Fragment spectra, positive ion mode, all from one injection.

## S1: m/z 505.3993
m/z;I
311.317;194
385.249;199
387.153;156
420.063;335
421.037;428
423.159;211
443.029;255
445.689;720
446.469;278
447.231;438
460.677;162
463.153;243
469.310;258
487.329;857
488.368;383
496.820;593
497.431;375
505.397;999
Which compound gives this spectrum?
Best ion formula, uncertain: C30H53N2O4+. A better scan would help confirm this. Much of the strong signal is not assigned to this ion. Retention 18.3 min.

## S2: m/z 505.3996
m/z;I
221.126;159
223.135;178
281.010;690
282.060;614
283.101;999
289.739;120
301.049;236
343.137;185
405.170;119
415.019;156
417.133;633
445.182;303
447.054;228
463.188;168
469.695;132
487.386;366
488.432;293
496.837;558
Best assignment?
Best ion formula, uncertain: C30H53N2O4+. A better scan would help confirm this. Much of the strong signal is not assigned to this ion. Retention 18.7 min.

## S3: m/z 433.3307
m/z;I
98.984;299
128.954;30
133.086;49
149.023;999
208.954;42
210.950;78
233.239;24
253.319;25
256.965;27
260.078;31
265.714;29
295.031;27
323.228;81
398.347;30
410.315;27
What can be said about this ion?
Best ion formula, uncertain: C27H45O4+. Estimated probability 0.58. Retention 17.8 min.
Peak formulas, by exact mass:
  149.023 C8H5O3+
Candidates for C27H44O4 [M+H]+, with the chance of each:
  2-O-decyl 1-O-nonyl benzene-1,2-dicarboxylate, CCCCCCCCCCOC(=O)c1ccccc1C(=O)OCCCCCCCCC 16%
  none of these 84%

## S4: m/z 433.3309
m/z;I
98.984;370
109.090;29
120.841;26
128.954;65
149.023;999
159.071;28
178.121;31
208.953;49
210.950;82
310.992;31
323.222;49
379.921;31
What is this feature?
Best ion formula, uncertain: C27H45O4+. Estimated probability 0.58. Retention 19.3 min.
Peak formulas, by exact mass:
  323.222 C19H31O4+ (loss of C8H14)
  149.023 C8H5O3+
Candidates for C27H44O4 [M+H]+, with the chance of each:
  2-O-decyl 1-O-nonyl benzene-1,2-dicarboxylate, CCCCCCCCCCOC(=O)c1ccccc1C(=O)OCCCCCCCCC 16%
  none of these 84%

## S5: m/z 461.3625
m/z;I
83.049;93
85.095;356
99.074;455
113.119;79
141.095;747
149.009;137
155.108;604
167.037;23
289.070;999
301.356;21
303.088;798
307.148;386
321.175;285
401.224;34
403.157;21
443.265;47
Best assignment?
Composition C29H49O4+; not identified further. A better scan would help confirm this. Much of the strong signal is not assigned to this ion. Retention 19.3 min.

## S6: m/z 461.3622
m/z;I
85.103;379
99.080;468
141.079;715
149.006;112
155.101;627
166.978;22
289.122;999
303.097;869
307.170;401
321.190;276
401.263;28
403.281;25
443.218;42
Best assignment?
Composition C29H49O4+; not identified further. A better scan would help confirm this. Much of the strong signal is not assigned to this ion. Retention 17.9 min.

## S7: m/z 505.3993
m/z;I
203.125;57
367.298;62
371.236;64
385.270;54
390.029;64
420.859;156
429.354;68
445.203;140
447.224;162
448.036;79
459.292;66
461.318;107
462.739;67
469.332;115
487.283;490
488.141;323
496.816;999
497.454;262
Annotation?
Best ion formula, uncertain: C30H53N2O4+. A better scan would help confirm this. Much of the strong signal is not assigned to this ion. Retention 19.0 min.

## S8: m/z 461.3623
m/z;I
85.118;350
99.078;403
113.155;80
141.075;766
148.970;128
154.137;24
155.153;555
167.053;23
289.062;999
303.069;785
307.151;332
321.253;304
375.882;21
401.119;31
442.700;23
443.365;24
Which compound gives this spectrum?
Best ion formula, uncertain: C29H49O4+. A better scan would help confirm this. Much of the strong signal is not assigned to this ion. Retention 18.5 min.

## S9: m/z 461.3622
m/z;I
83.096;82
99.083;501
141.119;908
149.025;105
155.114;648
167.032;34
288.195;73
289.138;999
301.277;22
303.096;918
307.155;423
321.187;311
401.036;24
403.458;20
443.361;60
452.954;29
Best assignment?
Best ion formula, uncertain: C29H49O4+. A better scan would help confirm this. Much of the strong signal is not assigned to this ion. Retention 19.5 min.

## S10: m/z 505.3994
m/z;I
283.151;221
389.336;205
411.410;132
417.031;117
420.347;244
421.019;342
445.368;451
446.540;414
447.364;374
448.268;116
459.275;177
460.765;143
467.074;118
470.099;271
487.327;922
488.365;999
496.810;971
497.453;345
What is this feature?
Best ion formula, uncertain: C30H53N2O4+. A better scan would help confirm this. Much of the strong signal is not assigned to this ion. Retention 18.8 min.

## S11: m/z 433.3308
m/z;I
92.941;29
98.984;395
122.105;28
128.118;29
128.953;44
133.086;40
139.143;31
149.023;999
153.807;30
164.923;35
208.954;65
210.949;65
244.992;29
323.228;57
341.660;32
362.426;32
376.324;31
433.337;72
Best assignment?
Best ion formula, uncertain: C27H45O4+. Estimated probability 0.58. Retention 19.7 min.
Peak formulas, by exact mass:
  433.337 precursor
  149.023 C8H5O3+
Candidates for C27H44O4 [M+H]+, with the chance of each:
  2-O-decyl 1-O-nonyl benzene-1,2-dicarboxylate, CCCCCCCCCCOC(=O)c1ccccc1C(=O)OCCCCCCCCC 16%
  none of these 84%

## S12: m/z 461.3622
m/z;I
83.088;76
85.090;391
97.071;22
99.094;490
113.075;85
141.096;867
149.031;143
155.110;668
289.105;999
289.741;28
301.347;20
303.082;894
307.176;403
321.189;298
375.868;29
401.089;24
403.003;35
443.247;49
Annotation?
Composition C29H49O4+; not identified further. A better scan would help confirm this. Much of the strong signal is not assigned to this ion. Retention 17.7 min.

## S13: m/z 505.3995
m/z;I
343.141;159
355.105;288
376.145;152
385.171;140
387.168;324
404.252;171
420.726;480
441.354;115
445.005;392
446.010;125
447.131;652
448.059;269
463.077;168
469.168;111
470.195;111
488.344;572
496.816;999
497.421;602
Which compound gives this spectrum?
Best ion formula, uncertain: C30H53N2O4+. A better scan would help confirm this. Much of the strong signal is not assigned to this ion. Retention 18.1 min.

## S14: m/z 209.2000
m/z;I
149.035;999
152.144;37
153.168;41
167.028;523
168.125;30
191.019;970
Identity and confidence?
Best ion formula, uncertain: C13H25N2+. A better scan would help confirm this. Much of the strong signal is not assigned to this ion. Retention 19.1 min.

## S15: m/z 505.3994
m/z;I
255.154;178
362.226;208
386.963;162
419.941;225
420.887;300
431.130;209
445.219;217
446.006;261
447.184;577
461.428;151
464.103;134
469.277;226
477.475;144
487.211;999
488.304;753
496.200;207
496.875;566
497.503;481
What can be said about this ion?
Best ion formula, uncertain: C30H53N2O4+. A better scan would help confirm this. Much of the strong signal is not assigned to this ion. Retention 19.4 min.

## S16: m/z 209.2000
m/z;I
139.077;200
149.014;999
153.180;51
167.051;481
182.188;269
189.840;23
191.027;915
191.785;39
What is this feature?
Best ion formula, uncertain: C13H25N2+. A better scan would help confirm this. Much of the strong signal is not assigned to this ion. Retention 19.3 min.

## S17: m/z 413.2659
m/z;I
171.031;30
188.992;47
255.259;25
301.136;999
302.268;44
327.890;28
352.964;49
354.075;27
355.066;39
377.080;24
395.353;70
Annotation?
Likely formula C24H38O4 ([M+Na]+, ion C24H38NaO4+). Retention 18.6 min.

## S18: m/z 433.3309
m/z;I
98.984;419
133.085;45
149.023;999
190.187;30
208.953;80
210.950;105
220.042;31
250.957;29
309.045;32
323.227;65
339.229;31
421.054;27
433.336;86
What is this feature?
Best ion formula, uncertain: C27H45O4+. Estimated probability 0.58. Retention 18.0 min.
Peak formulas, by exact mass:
  433.336 precursor
  149.023 C8H5O3+
Candidates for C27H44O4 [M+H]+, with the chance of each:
  2-O-decyl 1-O-nonyl benzene-1,2-dicarboxylate, CCCCCCCCCCOC(=O)c1ccccc1C(=O)OCCCCCCCCC 16%
  none of these 84%

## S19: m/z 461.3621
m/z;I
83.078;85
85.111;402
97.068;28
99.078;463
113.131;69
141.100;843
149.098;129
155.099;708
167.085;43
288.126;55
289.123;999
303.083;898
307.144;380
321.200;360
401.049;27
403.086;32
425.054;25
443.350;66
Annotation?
Composition C29H49O4+; not identified further. A better scan would help confirm this. Much of the strong signal is not assigned to this ion. Retention 18.3 min.

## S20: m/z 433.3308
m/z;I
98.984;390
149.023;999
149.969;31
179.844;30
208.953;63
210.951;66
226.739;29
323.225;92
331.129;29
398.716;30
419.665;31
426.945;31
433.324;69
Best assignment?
Best ion formula, uncertain: C27H45O4+. Estimated probability 0.58. Retention 18.4 min.
Peak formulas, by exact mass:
  149.023 C8H5O3+
Candidates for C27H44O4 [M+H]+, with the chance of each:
  2-O-decyl 1-O-nonyl benzene-1,2-dicarboxylate, CCCCCCCCCCOC(=O)c1ccccc1C(=O)OCCCCCCCCC 16%
  none of these 84%

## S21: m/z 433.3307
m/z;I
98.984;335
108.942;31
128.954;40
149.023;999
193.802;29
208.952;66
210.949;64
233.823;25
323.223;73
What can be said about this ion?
Best ion formula, uncertain: C27H45O4+. Estimated probability 0.58. Retention 19.5 min.
Peak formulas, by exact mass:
  323.223 C19H31O4+ (loss of C8H14)
  149.023 C8H5O3+
Candidates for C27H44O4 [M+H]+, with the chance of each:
  2-O-decyl 1-O-nonyl benzene-1,2-dicarboxylate, CCCCCCCCCCOC(=O)c1ccccc1C(=O)OCCCCCCCCC 16%
  none of these 84%

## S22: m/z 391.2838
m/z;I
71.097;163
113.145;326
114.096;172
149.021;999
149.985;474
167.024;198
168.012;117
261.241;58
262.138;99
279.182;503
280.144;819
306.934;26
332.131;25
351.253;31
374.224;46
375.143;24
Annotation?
Best ion formula, uncertain: C24H39O4+. Much of the strong signal is not assigned to this ion. Retention 17.9 min.

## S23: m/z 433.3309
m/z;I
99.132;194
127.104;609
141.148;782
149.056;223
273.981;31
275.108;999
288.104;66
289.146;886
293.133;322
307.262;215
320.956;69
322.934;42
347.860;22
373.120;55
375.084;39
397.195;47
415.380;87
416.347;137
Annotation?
Best ion formula, uncertain: C27H45O4+. Much of the strong signal is not assigned to this ion. Retention 19.3 min.

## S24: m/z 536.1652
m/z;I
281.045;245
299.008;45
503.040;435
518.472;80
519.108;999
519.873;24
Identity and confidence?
Likely siloxane background ion. A better scan would help confirm this. Estimated probability 0.93. Retention 18.7 min.

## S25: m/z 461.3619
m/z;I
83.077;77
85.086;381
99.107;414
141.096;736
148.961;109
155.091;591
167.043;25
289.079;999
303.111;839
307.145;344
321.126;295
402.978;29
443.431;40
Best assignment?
Best ion formula, uncertain: C29H49O4+. A better scan would help confirm this. Much of the strong signal is not assigned to this ion. Retention 19.1 min.

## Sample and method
MS platform: LTQ Velos ETD
Method: LC-MS/MS lipidomics, positive mode
Run type: blank
Study: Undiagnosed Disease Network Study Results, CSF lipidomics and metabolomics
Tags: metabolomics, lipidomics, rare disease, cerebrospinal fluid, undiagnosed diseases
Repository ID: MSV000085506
